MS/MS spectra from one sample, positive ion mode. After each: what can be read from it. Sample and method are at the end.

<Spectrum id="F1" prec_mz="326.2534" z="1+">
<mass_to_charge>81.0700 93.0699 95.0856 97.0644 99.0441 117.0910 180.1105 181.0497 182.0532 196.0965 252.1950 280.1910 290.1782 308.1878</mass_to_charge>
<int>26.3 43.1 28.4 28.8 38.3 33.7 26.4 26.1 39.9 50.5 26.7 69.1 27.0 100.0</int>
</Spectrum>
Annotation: Ion formula probably C15H36NO6+. Another ion of the same compound would help confirm this. It comes off at 3.3 min.

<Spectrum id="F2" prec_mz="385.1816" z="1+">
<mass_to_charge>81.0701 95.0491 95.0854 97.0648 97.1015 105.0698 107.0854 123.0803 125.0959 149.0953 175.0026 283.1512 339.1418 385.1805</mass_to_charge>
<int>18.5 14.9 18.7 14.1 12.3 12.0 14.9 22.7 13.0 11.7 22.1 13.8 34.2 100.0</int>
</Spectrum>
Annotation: Fragments with one fitting formula: 107.0854 C8H11+, 105.0698 C8H9+, 97.1015 C7H13+, 97.0648 C6H9O+, 95.0854 C7H11+, 81.0701 C6H9+. It comes off at 3.5 min.

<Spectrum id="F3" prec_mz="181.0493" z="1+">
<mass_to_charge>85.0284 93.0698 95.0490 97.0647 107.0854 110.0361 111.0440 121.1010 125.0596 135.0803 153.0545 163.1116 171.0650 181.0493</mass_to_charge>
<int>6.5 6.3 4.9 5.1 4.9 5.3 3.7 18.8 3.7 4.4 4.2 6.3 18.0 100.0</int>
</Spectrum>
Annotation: The ion is C9H9O4+. It comes off at 3.3 min.

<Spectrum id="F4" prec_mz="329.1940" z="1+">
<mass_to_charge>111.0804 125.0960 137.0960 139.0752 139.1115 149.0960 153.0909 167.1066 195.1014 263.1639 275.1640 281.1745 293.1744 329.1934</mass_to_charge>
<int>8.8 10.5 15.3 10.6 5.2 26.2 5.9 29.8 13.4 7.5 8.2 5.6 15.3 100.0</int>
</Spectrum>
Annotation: Ion C17H29O6+, likely [M+H]+ of C17H28O6; structure open. Confidence 0.82. It comes off at 3.3 min.
Fragment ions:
329.1934: C17H29O6+ (precursor)
293.1744: C17H25O4+ (loss of 2 H2O)
281.1745: C16H25O4+ (loss of CH4O2)
275.1640: C17H23O3+ (loss of 3 H2O)
263.1639: C16H23O3+ (loss of CH6O3)
195.1014: C11H15O3+
167.1066: C10H15O2+
153.0909: C9H13O2+
149.0960: C10H13O+
139.1115: C9H15O+
139.0752: C8H11O2+
137.0960: C9H13O+
111.0804: C7H11O+

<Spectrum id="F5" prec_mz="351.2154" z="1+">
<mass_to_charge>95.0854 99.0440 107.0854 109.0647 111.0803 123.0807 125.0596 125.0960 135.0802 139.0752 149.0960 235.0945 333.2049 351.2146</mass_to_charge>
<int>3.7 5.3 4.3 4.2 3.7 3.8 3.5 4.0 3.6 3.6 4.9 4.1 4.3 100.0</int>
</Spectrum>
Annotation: The ion is C20H31O5+. A better scan would help confirm this. Confidence 0.94. It comes off at 3.5 min.
Fragment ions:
351.2146: C20H31O5+ (precursor)
333.2049: C20H29O4+ (loss of H2O)
149.0960: C10H13O+
139.0752: C8H11O2+
125.0596: C7H9O2+
111.0803: C7H11O+
109.0647: C7H9O+
107.0854: C8H11+
99.0440: C5H7O2+
95.0854: C7H11+

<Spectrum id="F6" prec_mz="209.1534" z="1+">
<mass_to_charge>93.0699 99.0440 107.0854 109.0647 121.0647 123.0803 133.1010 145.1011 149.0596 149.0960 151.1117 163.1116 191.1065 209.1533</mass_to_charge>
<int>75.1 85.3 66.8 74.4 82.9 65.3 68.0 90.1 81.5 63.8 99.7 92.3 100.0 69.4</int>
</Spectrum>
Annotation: Ion C13H21O2+, likely [M+H]+ of C13H20O2; structure open. Confidence 0.82. It comes off at 3.4 min.
Fragment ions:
209.1533: C13H21O2+ (precursor)
163.1116: C11H15O+ (loss of C2H6O)
151.1117: C10H15O+ (loss of C3H6O)
149.0960: C10H13O+ (loss of C3H8O)
145.1011: C11H13+ (loss of C2H8O2)
133.1010: C10H13+ (loss of C3H8O2)
121.0647: C8H9O+ (loss of C5H12O)
109.0647: C7H9O+
107.0854: C8H11+
99.0440: C5H7O2+
93.0699: C7H9+

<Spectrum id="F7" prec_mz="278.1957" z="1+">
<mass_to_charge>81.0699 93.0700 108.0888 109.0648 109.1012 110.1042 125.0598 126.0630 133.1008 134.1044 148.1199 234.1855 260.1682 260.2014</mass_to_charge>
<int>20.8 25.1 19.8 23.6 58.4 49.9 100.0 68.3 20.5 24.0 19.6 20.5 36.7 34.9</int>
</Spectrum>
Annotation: Ion formula probably C13H28NO5+. A better scan would help confirm this. It comes off at 3.4 min.

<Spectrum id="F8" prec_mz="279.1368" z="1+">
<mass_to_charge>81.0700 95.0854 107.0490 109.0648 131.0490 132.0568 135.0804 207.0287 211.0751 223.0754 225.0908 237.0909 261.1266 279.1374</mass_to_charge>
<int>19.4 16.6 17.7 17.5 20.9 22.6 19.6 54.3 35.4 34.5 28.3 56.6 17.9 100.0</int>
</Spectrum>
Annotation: Ion C19H19O2+, likely [M+H]+ of C19H18O2; structure open. Confidence 0.76. It comes off at 3.3 min.
Fragment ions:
279.1374: C19H19O2+ (precursor)
261.1266: C19H17O+ (loss of H2O)
237.0909: C16H13O2+ (loss of C3H6)
225.0908: C15H13O2+ (loss of C4H6)
223.0754: C15H11O2+ (loss of C4H8)
211.0751: C14H11O2+ (loss of C5H8)
132.0568: C9H8O+•
131.0490: C9H7O+
109.0648: C7H9O+
107.0490: C7H7O+
95.0854: C7H11+
81.0700: C6H9+
Ranked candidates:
Oc1ccc2cc1Oc1ccc(cc1)CCC=CC=CC2 as [M+H]+: 0.25
Oc1ccc2cc1Oc1ccc(cc1)CCC=CC(O)CC2 as [M+H-H2O]+: 0.04
none of these: 0.71

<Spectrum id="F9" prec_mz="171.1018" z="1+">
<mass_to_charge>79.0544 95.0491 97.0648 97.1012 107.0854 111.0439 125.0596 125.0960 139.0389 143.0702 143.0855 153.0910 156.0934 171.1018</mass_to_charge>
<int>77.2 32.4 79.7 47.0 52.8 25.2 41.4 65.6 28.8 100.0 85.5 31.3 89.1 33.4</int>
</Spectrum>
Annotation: Ion C9H15O3+, likely [M+H]+ of C9H14O3; structure open. Confidence 0.90. It comes off at 3.5 min.
Fragment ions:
171.1018: C9H15O3+ (precursor)
153.0910: C9H13O2+ (loss of H2O)
143.0702: C7H11O3+ (loss of C2H4)
125.0596: C7H9O2+ (loss of C2H6O)
111.0439: C6H7O2+ (loss of C3H8O)
107.0854: C8H11+ (loss of CH2O2 + H2O)
97.1012: C7H13+ (loss of C2H2O3)
97.0648: C6H9O+ (loss of C3H6O2)
95.0491: C6H7O+ (loss of C3H8O2)
79.0544: C6H7+ (loss of C3H8O3)

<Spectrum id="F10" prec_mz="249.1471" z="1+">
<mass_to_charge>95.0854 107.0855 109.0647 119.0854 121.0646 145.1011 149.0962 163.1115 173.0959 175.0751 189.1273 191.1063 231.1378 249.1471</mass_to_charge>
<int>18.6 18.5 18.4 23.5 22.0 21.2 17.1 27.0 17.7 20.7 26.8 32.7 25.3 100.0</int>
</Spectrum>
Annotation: The ion is C15H21O3+. A better scan would help confirm this. Confidence 0.96. It comes off at 3.5 min.
Fragment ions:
249.1471: C15H21O3+ (precursor)
231.1378: C15H19O2+ (loss of H2O)
191.1063: C12H15O2+ (loss of C3H6O)
189.1273: C13H17O+ (loss of C2H4O2)
175.0751: C11H11O2+ (loss of C4H10O)
173.0959: C12H13O+ (loss of C3H8O2)
163.1115: C11H15O+ (loss of C4H6O2)
149.0962: C10H13O+
145.1011: C11H13+
121.0646: C8H9O+
119.0854: C9H11+
109.0647: C7H9O+
107.0855: C8H11+
95.0854: C7H11+

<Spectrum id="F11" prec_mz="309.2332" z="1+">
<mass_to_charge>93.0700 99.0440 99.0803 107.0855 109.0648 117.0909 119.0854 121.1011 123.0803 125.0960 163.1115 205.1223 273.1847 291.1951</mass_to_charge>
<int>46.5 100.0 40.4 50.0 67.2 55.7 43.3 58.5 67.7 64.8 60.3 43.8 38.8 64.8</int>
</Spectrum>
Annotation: Fragments with one fitting formula: 119.0854 C9H11+, 109.0648 C7H9O+, 107.0855 C8H11+, 93.0700 C7H9+. It comes off at 3.3 min.

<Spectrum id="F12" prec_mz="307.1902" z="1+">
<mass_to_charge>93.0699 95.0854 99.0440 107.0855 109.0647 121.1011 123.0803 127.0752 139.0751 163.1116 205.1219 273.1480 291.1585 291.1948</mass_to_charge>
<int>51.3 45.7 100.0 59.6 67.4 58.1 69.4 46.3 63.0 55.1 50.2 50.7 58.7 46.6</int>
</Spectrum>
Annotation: Ion formula probably C18H27O4+. Confidence 0.77. It comes off at 3.4 min.
Fragment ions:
291.1585: C17H23O4+ (loss of CH4)
273.1480: C17H21O3+ (loss of CH6O)
205.1219: C13H17O2+
163.1116: C11H15O+
139.0751: C8H11O2+
127.0752: C7H11O2+
109.0647: C7H9O+
107.0855: C8H11+
99.0440: C5H7O2+
95.0854: C7H11+
93.0699: C7H9+

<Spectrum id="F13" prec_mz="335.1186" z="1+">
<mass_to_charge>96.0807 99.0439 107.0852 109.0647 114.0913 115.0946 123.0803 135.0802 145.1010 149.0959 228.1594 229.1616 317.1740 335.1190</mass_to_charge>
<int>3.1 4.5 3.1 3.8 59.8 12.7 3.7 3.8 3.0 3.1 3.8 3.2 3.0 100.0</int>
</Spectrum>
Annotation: Fragments with one fitting formula: 107.0852 C8H11+, 96.0807 C6H10N+. It comes off at 3.4 min.

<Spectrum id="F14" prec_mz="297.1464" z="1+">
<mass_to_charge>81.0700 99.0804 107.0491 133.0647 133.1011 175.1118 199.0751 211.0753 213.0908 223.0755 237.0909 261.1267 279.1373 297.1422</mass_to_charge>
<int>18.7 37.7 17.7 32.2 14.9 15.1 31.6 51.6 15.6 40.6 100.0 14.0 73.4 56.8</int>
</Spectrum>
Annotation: Tentative formulas, best first: C19H21O3+ 0.87. Assuming C19H21O3+: main product ions: 279.1373 C19H19O2+, 261.1267 C19H17O+, 237.0909 C16H13O2+, 223.0755 C15H11O2+, 213.0908 C14H13O2+, 211.0753 C14H11O2+, 199.0751 C13H11O2+, 175.1118 C12H15O+, 133.1011 C10H13+, 133.0647 C9H9O+, 107.0491 C7H7O+, 99.0804 C6H11O+, 81.0700 C6H9+. It comes off at 3.3 min.

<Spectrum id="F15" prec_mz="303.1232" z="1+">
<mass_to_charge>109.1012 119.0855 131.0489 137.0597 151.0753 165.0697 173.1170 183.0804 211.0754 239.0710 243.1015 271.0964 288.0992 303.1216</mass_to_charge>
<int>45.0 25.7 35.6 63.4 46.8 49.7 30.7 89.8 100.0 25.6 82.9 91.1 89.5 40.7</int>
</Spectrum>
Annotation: [M+H]+ of C17H18O5; a weak lead is COc1ccc(C=Cc2cc(OC)c(O)c(OC)c2)cc1O or something close to it. Confidence 0.51. It comes off at 3.5 min.
Fragment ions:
303.1216: C17H19O5+ (precursor)
288.0992: C16H16O5+•
271.0964: C16H15O4+ (loss of CH4O)
243.1015: C15H15O3+ (loss of C2H4O2)
239.0710: C15H11O3+ (loss of C2H8O2)
211.0754: C14H11O2+ (loss of C3H8O3)
183.0804: C13H11O+
165.0697: C13H9+
151.0753: C9H11O2+
137.0597: C8H9O2+
131.0489: C9H7O+
119.0855: C9H11+
109.1012: C8H13+

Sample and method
Study organism: Homo sapiens
Mass spectrometer: Q Exactive
Preparation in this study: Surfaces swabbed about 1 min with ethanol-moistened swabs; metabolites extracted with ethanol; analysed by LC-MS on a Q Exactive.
Extract: ethanol
Material: surface swab
Setting: house
Title: Homechem LCMS data
